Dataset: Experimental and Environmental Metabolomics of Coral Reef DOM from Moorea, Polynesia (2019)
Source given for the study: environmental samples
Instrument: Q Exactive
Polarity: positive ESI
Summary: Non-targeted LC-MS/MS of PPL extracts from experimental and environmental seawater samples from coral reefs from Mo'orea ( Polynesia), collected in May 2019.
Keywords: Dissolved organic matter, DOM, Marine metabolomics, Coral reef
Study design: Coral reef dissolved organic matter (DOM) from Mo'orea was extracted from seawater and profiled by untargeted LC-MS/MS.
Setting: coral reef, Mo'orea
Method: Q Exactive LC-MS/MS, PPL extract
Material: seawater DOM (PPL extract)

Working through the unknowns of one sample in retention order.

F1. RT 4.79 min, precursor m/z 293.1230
276.1226,"11";
275.1659,"11";
275.1348,"14";
257.1017,"162" C12H17O6+ (loss of 2 H2O);
248.1283,"16";
229.1059,"47";
213.1122,"147" C11H17O4+ (loss of CH4O4);
203.0911,"16";
201.0394,"186";
190.0861,"24";
187.1118,"11";
185.0809,"281" C9H13O4+ (loss of C3H8O4);
183.0289,"123";
173.0447,"32";
157.0497,"242" C7H9O4+ (loss of C5H12O4);
157.0136,"35";
155.0340,"156" C7H7O4+ (loss of C5H14O4);
147.0288,"20";
139.0026,"26";
129.0182,"1000" C5H5O4+ (loss of C7H16O4);
113.0233,"125" C5H5O3+ (loss of C7H16O5);
111.0441,"186" C6H7O2+ (loss of C6H14O6);
111.0077,"39";
87.0441,"22"
-> Ion formula probably C12H21O8+. (p = 0.61)

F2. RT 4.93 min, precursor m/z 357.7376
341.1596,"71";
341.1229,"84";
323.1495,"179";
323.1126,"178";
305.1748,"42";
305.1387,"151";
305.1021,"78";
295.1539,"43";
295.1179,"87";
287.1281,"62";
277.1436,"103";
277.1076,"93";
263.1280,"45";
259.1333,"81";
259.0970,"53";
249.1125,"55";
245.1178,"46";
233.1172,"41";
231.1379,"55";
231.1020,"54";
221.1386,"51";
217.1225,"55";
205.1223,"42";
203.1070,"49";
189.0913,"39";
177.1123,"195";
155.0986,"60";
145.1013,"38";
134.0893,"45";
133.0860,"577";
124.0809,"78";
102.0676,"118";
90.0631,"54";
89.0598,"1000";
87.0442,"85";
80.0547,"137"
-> Low-mass fragments fit 133.0860 C6H13O3+, 89.0598 C4H9O2+, 87.0442 C4H7O2+. Often a marker: 133.0860 (polyethylene glycol unit), 89.0598 (polyethylene glycol unit); isomers are possible.

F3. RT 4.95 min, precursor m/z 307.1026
289.1485,"23";
289.1149,"18";
271.1339,"11";
261.1478,"11";
243.1381,"19";
229.1229,"12";
225.1279,"11";
203.0912,"12";
201.1276,"14";
201.0907,"10";
187.1120,"12";
187.0240,"28";
185.0811,"301" C9H13O4+ (loss of C3H6O5);
182.0815,"39";
173.1326,"10";
173.0964,"20";
171.1169,"10";
164.0708,"187";
159.1172,"11";
157.1015,"11";
157.0135,"15";
152.0708,"48";
151.0755,"13";
147.0289,"13";
145.1013,"14";
143.0855,"10";
139.0028,"14";
138.0915,"61";
136.0759,"34";
129.0183,"1000" C5H5O4+ (loss of C7H14O5);
126.0915,"11";
124.0758,"25";
119.0858,"14";
111.0078,"58" C5H3O3+ (loss of C7H16O6);
105.0701,"11";
87.0079,"10"
-> Ion C12H19O9+, likely [M+H]+ of C12H18O9; structure open. Class: Carboxylic acids and derivatives. (p = 0.81).
Chance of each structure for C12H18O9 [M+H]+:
15% CCCCOC(=O)OC(=O)CC(O)(CC(=O)O)C(=O)OC
85% not listed

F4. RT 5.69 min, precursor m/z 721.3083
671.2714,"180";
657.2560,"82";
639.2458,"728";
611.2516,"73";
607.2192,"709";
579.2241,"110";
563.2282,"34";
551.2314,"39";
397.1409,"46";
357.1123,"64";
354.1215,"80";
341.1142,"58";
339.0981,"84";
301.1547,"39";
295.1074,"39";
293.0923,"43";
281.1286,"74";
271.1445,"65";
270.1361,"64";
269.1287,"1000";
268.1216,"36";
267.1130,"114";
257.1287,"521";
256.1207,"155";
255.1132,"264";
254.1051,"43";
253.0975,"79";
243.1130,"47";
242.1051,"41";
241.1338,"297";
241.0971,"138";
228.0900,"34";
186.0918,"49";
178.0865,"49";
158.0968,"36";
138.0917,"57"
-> Low-mass fragments fit 138.0917 C8H12NO+. Ranked ion formulas (unconfirmed): C38H49N4O6S2+ (100% of fragment height).

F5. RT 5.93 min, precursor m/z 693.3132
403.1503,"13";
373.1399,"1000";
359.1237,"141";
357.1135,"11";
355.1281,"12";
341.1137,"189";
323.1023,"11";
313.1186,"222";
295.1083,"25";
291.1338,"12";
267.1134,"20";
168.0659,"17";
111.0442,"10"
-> Ranked ion formulas (unconfirmed): C36H45N4O10+ (97% of fragment height).

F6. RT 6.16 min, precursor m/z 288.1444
288.1443,"551" C13H22NO6+ precursor;
271.1542,"42";
270.1339,"1000" C13H20NO5+ (loss of H2O);
256.1542,"44";
253.1440,"141";
253.1077,"39";
252.1233,"223" C13H18NO4+ (loss of 2 H2O);
239.1282,"51";
235.1335,"109";
234.1127,"89" C13H16NO3+ (loss of 3 H2O);
224.1292,"297" C12H18NO3+ (loss of CH2O2 + H2O);
221.1174,"39";
207.1383,"84";
200.0555,"63" C8H10NO5+ (loss of C5H12O);
196.1334,"92" C11H18NO2+ (loss of C2H4O4);
196.0606,"426";
193.1225,"51" C12H17O2+ (loss of CH5NO4);
185.0814,"46" C9H13O4+ (loss of C4H9NO2);
182.0451,"60";
180.1385,"140" C11H18NO+ (loss of C2H4O5);
179.1066,"40" C11H15O2+ (loss of C2H7NO4);
167.0343,"42";
164.0345,"51";
154.0501,"69" C7H8NO3+ (loss of C6H14O3);
141.0548,"249" C7H9O3+ (loss of C6H13NO3);
139.0391,"73" C7H7O3+ (loss of C6H15NO3);
123.0442,"187" C7H7O2+ (loss of C6H15NO4);
114.0915,"99" C6H12NO+ (loss of C7H10O5);
111.0442,"170" C6H7O2+ (loss of C7H15NO4);
107.0493,"47" C7H7O+ (loss of C6H15NO5);
104.1071,"221" C5H14NO+ (loss of C8H8O5);
99.0441,"46" C5H7O2+ (loss of C8H15NO4);
95.0503,"242";
93.0347,"73";
86.0977,"166";
83.0504,"78"
-> Ion formula probably C13H22NO6+. (p = 0.81)

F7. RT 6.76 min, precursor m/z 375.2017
357.1930,"378";
285.1319,"65";
267.1220,"68";
257.1375,"66";
213.0754,"51" C10H13O5+ (loss of C8H18O3);
211.0603,"446";
203.0916,"39";
197.1326,"42" C15H17+ (loss of C3H14O8);
185.0811,"444" C9H13O4+ (loss of C9H18O4);
183.1170,"43" C14H15+ (loss of C4H16O8);
183.0655,"239" C9H11O4+ (loss of C9H20O4);
175.0243,"43" C6H7O6+;
171.1165,"36";
169.1010,"39";
161.0962,"49" C11H13O+;
159.1172,"38";
157.1013,"47" C12H13+;
157.0134,"829" C6H5O5+;
145.1013,"53" C11H13+;
143.0859,"35";
139.0027,"374";
133.1010,"40" C10H13+;
131.0858,"42" C10H11+;
129.0183,"1000" C5H5O4+;
121.1013,"39";
119.0858,"42" C9H11+;
111.0077,"58" C5H3O3+;
109.1014,"70" C8H13+;
109.0650,"47" C7H9O+;
107.0857,"56" C8H11+;
105.0701,"41" C8H9+;
97.0649,"35";
95.0855,"44" C7H11+;
95.0492,"35";
93.0699,"43" C7H9+;
81.0702,"42" C6H9+
-> Ion C18H31O8+, likely [M+H]+ of C18H30O8; structure open. Class: Carboxylic acids and derivatives. (p = 0.89)

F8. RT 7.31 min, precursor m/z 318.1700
318.1713,"1000" C18H24NO4+ precursor;
301.1106,"122";
300.2007,"230";
300.1635,"122";
283.1560,"122";
269.1407,"123" C17H19NO2+•;
265.1446,"90" C15H21O4+ (loss of C3H3N);
251.1283,"183" C14H19O4+ (loss of C4H5N);
237.1480,"115" C14H21O3+ (loss of C4H3NO);
236.1647,"110" C14H22NO2+ (loss of C4H2O2);
230.1378,"149";
223.1335,"111" C13H19O3+ (loss of C5H5NO);
205.1227,"96" C13H17O2+ (loss of C5H7NO2);
191.1070,"98" C12H15O2+ (loss of C6H9NO2);
163.0390,"221" C9H7O3+ (loss of C9H17NO);
159.1173,"90" C12H15+ (loss of C6H9NO4);
155.1071,"92" C9H15O2+ (loss of C9H9NO2);
149.0962,"108" C10H13O+ (loss of C8H11NO3);
145.1013,"118" C11H13+ (loss of C7H11NO4);
135.0806,"89" C9H11O+ (loss of C9H13NO3);
133.1014,"92" C10H13+ (loss of C8H11NO4);
131.0858,"103" C10H11+ (loss of C8H13NO4);
125.0960,"97" C8H13O+ (loss of C10H11NO3);
123.1168,"95" C9H15+ (loss of C9H9NO4);
123.0805,"99" C8H11O+ (loss of C10H13NO3);
121.1012,"110" C9H13+ (loss of C9H11NO4);
119.0858,"94" C9H11+ (loss of C9H13NO4);
109.1012,"178" C8H13+;
109.0650,"92" C7H9O+;
107.0858,"132" C8H11+;
105.0700,"111" C8H9+;
99.0441,"129" C5H7O2+;
95.0857,"153" C7H11+;
95.0493,"99" C6H7O+;
93.0699,"137" C7H9+;
81.0702,"136" C6H9+
-> Ion formula C18H24NO4+; adduct and structure open. (p = 0.99)

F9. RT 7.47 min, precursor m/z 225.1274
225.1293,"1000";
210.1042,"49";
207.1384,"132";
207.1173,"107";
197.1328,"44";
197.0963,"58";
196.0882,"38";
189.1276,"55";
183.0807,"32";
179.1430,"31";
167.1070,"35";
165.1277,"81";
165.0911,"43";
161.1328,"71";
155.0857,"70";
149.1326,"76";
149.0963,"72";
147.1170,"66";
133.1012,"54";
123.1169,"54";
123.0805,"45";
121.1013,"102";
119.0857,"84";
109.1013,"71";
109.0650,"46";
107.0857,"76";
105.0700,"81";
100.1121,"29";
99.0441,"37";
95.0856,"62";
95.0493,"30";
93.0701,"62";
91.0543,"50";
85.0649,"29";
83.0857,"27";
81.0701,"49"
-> Precursor loses H2O to 207.1173, CO to 197.1328, C2H4 to 197.0963, C3H6 to 183.0807. Low-mass fragments fit 161.1328 C12H17+, 155.0857 C12H11+, 149.1326 C11H17+, 147.1170 C11H15+, 133.1012 C10H13+, 119.0857 C9H11+, 107.0857 C8H11+, 105.0700 C8H9+, 100.1121 C6H14N+, 95.0493 C6H7O+, 93.0701 C7H9+, 91.0543 C7H7+, 81.0701 C6H9+. Often a marker: 91.0543 (benzyl or tropylium); isomers are possible.

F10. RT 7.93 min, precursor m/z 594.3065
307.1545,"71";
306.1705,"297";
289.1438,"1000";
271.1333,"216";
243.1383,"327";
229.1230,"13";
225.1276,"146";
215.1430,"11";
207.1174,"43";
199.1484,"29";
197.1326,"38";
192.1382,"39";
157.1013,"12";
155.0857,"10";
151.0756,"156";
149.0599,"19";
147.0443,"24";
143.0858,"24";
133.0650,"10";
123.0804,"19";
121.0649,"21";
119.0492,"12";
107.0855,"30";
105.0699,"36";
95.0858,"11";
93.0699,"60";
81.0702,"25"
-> Ranked ion formulas (unconfirmed): C34H44NO8+ (100% of fragment height). Top candidate: [M+H]+ of C34H43NO8. If C34H44NO8+: peaks explained: 307.1545 C17H23O5+, 306.1705 C17H24NO4+, 289.1438 C17H21O4+, 271.1333 C17H19O3+, 243.1383 C16H19O2+, 225.1276 C16H17O+, 207.1174 C16H15+, 151.0756 C9H11O2+, 93.0699 C7H9+.

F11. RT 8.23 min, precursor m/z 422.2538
422.2543,"261" C23H36NO6+ precursor;
308.1860,"77" C17H26NO4+ (loss of C6H10O2);
265.1912,"18";
194.1178,"112" C11H16NO2+;
148.1122,"1000" C10H14N+;
133.0886,"25";
105.0700,"11"
-> Ion formula probably C23H36NO6+. (p = 0.53)

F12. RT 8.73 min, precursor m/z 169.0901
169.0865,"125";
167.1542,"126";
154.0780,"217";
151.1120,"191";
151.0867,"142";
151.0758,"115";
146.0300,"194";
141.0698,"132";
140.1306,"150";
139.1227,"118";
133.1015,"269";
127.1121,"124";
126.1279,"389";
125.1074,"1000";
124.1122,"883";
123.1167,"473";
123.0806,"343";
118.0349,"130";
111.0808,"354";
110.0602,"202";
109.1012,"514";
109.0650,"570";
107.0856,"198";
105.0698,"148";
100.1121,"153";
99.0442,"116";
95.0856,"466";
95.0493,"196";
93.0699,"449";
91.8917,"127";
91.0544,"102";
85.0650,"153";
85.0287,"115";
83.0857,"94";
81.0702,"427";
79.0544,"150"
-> Low-mass fragments fit 141.0698 C11H9+, 124.1122 C8H14N+, 123.1167 C9H15+, 109.1012 C8H13+, 107.0856 C8H11+, 95.0856 C7H11+, 93.0699 C7H9+.

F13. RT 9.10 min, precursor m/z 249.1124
249.1110,"127" C14H17O4+ precursor;
231.1745,"203";
231.1017,"257" C14H15O3+ (loss of H2O);
221.1903,"394";
213.1640,"208";
213.0915,"129" C14H13O2+ (loss of 2 H2O);
207.1745,"132";
203.1797,"483";
203.1068,"1000" C13H15O2+ (loss of CH2O2);
189.1640,"532";
189.0912,"112" C12H13O2+ (loss of C2H4O2);
185.0963,"211" C13H13O+ (loss of CH2O2 + H2O);
177.1640,"234";
175.1120,"270" C12H15O+ (loss of C2H2O3);
175.0755,"165" C11H11O2+ (loss of C3H6O2);
175.0579,"148";
165.1276,"144" C11H17O+ (loss of C3O3);
165.0548,"157" C9H9O3+ (loss of C5H8O);
163.1483,"454";
161.1327,"297" C12H17+ (loss of C2O4);
161.0963,"322" C11H13O+ (loss of C3H4O3);
157.1014,"360" C12H13+ (loss of C2H4O4);
149.1328,"113" C11H17+ (loss of C3O4);
147.1170,"471" C11H15+ (loss of C3H2O4);
143.0857,"165" C11H11+ (loss of C3H6O4);
137.0599,"111" C8H9O2+ (loss of C6H8O2);
133.1013,"451" C10H13+ (loss of C4H4O4);
121.1013,"176" C9H13+ (loss of C5H4O4);
121.0650,"131" C8H9O+ (loss of C6H8O3);
119.0856,"205" C9H11+ (loss of C5H6O4);
109.1013,"123" C8H13+ (loss of C6H4O4);
107.0856,"242" C8H11+ (loss of C6H6O4);
105.0700,"128" C8H9+ (loss of C6H8O4);
95.0856,"221" C7H11+ (loss of C7H6O4);
95.0492,"217" C6H7O+ (loss of C8H10O3);
81.0701,"163" C6H9+ (loss of C8H8O4)
-> Ion formula probably C14H17O4+. (p = 0.72)

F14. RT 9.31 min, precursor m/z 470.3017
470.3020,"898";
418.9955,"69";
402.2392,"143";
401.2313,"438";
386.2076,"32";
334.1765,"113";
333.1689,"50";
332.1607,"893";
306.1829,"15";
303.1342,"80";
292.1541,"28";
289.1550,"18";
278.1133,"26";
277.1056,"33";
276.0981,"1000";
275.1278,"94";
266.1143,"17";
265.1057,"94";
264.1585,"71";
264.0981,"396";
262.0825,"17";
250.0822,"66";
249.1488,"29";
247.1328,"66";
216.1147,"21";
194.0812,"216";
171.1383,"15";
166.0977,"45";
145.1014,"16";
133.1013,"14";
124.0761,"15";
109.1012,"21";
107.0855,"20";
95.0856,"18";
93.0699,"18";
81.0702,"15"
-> Precursor loses C5H8 to 402.2392. Ranked ion formulas (unconfirmed): C27H40N3O4+ (93% of fragment height).

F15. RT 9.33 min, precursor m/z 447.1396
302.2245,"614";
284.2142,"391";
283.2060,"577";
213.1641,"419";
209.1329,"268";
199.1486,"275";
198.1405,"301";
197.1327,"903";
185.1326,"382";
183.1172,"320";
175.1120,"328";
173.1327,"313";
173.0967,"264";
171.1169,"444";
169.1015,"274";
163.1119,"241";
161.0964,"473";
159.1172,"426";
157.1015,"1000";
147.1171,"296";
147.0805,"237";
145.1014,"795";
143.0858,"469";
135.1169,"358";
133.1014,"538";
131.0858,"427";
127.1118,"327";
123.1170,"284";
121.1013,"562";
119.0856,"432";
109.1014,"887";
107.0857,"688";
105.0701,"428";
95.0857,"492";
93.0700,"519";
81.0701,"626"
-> Low-mass fragments fit 173.1327 C13H17+, 171.1169 C13H15+, 169.1015 C13H13+, 163.1119 C11H15O+, 159.1172 C12H15+, 157.1015 C12H13+, 147.1171 C11H15+, 145.1014 C11H13+, 143.0858 C11H11+, 135.1169 C10H15+, 133.1014 C10H13+, 131.0858 C10H11+, 127.1118 C8H15O+, 123.1170 C9H15+, 121.1013 C9H13+, 119.0856 C9H11+, 109.1014 C8H13+, 107.0857 C8H11+, 105.0701 C8H9+, 95.0857 C7H11+, 93.0700 C7H9+, 81.0701 C6H9+. Ranked ion formulas (unconfirmed): C21H28BrN4O2+ (95% of fragment height); C21H23N2O9+ (90% of fragment height).

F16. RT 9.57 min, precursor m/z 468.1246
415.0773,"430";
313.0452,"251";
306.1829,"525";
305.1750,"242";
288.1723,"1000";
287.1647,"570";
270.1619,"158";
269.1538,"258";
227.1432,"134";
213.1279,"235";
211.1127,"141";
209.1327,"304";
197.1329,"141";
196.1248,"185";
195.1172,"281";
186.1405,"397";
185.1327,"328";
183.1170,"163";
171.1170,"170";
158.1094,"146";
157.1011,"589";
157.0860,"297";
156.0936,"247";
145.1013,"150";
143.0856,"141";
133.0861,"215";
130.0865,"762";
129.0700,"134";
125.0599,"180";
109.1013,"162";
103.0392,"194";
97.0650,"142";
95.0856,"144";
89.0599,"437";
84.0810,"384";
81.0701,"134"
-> Low-mass fragments fit 171.1170 C13H15+, 157.1011 C12H13+, 157.0860 C8H13O3+, 145.1013 C11H13+, 143.0856 C11H11+, 133.0861 C6H13O3+, 130.0865 C6H12NO2+, 129.0700 C10H9+, 125.0599 C7H9O2+, 109.1013 C8H13+, 103.0392 C4H7O3+, 97.0650 C6H9O+, 95.0856 C7H11+, 89.0599 C4H9O2+, 84.0810 C5H10N+, 81.0701 C6H9+. Often a marker: 133.0861 (polyethylene glycol unit), 89.0599 (polyethylene glycol unit), 84.0810 (lysine or pipecolate immonium); isomers are possible. Ranked ion formulas (unconfirmed): C22H27ClNO6S+ (96% of fragment height).
